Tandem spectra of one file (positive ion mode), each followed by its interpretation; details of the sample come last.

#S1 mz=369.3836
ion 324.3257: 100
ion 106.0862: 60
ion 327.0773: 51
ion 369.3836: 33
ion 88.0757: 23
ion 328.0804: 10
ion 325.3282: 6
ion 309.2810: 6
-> [M+H]+ of C23H48N2O; probably Stearamidopropyl dimethylamine, CCCCCCCCCCCCCCCCCC(=O)NCCCN(C)C or a near isomer. Class: Fatty Acyls. A better scan would help confirm this. Retention 8.1 min.
Candidates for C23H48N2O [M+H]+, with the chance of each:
  Stearamidopropyl dimethylamine, CCCCCCCCCCCCCCCCCC(=O)NCCCN(C)C: 0.73
  N-[3-(dimethylamino)propyl]-16-methylheptadecanamide, CC(C)CCCCCCCCCCCCCCC(=O)NCCCN(C)C: 0.03
  none of these: 0.24
Fragment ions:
  369.3836: C23H49N2O+ precursor
  324.3257: C21H42NO+ (C2H7N lost)
  88.0757: C4H10NO+

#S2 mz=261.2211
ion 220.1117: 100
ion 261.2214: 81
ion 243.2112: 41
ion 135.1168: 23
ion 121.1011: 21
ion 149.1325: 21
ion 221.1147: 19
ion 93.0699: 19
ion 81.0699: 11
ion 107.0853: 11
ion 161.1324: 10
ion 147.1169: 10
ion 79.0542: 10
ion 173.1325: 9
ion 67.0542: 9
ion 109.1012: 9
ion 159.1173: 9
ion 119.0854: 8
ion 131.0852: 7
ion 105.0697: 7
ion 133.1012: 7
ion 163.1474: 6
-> The ion is C18H29O+. Retention 8.2 min.
Fragment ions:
  261.2214: C18H29O+ precursor
  243.2112: C18H27+ (H2O lost)
  173.1325: C13H17+ (C5H12O lost)
  163.1474: C12H19+ (C6H10O lost)
  161.1324: C12H17+
  159.1173: C12H15+
  149.1325: C11H17+
  147.1169: C11H15+
  135.1168: C10H15+
  133.1012: C10H13+
  131.0852: C10H11+
  121.1011: C9H13+
  119.0854: C9H11+
  109.1012: C8H13+
  107.0853: C8H11+
  105.0697: C8H9+
  93.0699: C7H9+
  81.0699: C6H9+
  79.0542: C6H7+
  67.0542: C5H7+

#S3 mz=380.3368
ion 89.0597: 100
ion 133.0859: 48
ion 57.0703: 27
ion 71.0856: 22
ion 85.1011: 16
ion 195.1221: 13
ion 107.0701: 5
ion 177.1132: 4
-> [M+NH4]+ of C20H42O5; probably 3,6,9,12-Tetraoxatetracosan-1-ol, CCCCCCCCCCCCOCCOCCOCCOCCO or a near isomer. Class: Organooxygen compounds. Retention 8.1 min.
Candidates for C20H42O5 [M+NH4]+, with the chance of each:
  3,6,9,12-Tetraoxatetracosan-1-ol, CCCCCCCCCCCCOCCOCCOCCOCCO: 0.81
  2-[2-[2-[2-(5-methylundecoxy)ethoxy]ethoxy]ethoxy]ethanol, CCCCCCC(C)CCCCOCCOCCOCCOCCO: 0.05
  none of these: 0.14
Fragment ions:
  195.1221: C8H19O5+
  107.0701: C4H11O3+
  85.1011: C6H13+
  71.0856: C5H11+
  57.0703: C4H9+

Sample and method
Species named by the depositors: Mammalia
Mass spectrometer: Q Exactive
Sample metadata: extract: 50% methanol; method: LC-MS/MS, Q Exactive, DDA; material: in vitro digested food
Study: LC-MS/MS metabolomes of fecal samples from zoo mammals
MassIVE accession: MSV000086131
